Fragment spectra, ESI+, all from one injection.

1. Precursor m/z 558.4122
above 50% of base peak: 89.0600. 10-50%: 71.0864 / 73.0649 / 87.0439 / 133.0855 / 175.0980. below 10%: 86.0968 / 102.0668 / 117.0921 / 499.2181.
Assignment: By mass alone: 89.0600 C4H9O2+, 87.0439 C4H7O2+, 86.0968 C5H12N+, 71.0864 C5H11+. RT 195 s.

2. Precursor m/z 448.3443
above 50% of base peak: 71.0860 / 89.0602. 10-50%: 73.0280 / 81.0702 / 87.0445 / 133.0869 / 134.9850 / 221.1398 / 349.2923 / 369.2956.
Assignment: By mass alone: 89.0602 C4H9O2+, 87.0445 C4H7O2+, 81.0702 C6H9+, 73.0280 C3H5O2+, 71.0860 C5H11+. RT 199 s.

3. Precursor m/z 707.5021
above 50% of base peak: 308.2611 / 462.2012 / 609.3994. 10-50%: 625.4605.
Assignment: Ion formula probably C35H72NaO12+. Another ion of the same compound would help confirm this. RT 204 s.

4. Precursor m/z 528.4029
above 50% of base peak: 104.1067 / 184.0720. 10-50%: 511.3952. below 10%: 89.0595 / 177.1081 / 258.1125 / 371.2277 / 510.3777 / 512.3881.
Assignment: By mass alone: 104.1067 C5H14NO+, 89.0595 C4H9O2+. RT 220 s.

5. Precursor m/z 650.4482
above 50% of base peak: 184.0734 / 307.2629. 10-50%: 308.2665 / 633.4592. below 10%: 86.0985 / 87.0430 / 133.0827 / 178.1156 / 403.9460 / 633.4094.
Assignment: Ion formula probably C33H65NO9P+. Class: Glycerophospholipids. (p = 0.85). RT 230 s.
Peak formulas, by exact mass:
87.0430: C4H7O2+
184.0734: C5H15NO4P+
307.2629: C20H35O2+
633.4094: C33H62O9P+

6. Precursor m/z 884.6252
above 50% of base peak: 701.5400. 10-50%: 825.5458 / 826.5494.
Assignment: Ion C50H88NNaO8P+, likely [M+Na]+ of C50H88NO8P; structure open. Class: Glycerophospholipids. (p = 0.90). RT 400 s.
Peak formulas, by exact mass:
826.5494: C47H80NaO8P+•

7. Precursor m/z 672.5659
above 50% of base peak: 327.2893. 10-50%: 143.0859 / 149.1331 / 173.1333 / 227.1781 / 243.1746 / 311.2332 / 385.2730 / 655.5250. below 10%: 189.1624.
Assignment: By mass alone: 173.1333 C13H17+, 149.1331 C11H17+, 143.0859 C11H11+. RT 407 s.

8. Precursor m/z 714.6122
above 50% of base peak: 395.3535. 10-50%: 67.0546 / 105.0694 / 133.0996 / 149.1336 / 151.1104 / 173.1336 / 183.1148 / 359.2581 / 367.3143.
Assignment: By mass alone: 105.0694 C8H9+, 67.0546 C5H7+. RT 419 s.

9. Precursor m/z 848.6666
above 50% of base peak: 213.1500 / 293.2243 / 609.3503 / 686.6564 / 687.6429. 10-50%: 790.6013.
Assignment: Probably HexCer 42:2;O3, C48H91NO9, as [M+Na]+. Another ion of the same compound would help confirm this. (p = 0.89). RT 420 s.
Peak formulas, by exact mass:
213.1500: C15H19N+•

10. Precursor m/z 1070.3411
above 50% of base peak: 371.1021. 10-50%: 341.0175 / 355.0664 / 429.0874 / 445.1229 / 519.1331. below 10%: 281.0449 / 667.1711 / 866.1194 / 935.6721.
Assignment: Reads as siloxane background ion. (p = 0.95). RT 421 s.

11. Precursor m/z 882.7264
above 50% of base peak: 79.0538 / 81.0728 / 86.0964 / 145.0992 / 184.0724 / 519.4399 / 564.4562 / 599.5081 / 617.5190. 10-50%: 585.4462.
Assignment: By mass alone: 86.0964 C5H12N+, 79.0538 C6H7+. RT 425 s.

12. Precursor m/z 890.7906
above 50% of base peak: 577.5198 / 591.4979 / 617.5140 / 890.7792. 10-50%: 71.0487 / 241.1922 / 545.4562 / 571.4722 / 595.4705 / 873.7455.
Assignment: Unknown. RT 450 s.

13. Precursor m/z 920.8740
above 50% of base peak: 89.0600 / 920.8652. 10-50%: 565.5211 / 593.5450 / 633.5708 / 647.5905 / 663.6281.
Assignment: Ion formula probably C58H114NO6+. Class: Glycerolipids. (p = 0.87). RT 495 s.
Peak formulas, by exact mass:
565.5211: C36H69O4+
633.5708: C40H75NO4+•
663.6281: C43H83O4+
920.8652: C58H114NO6+ (precursor)

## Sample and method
Acquired on: 6560 Q-TOF LC/MS
Study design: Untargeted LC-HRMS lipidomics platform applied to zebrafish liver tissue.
Sample: run type: pooled QC
Title: Lipidomics of zebrafish liver tissues
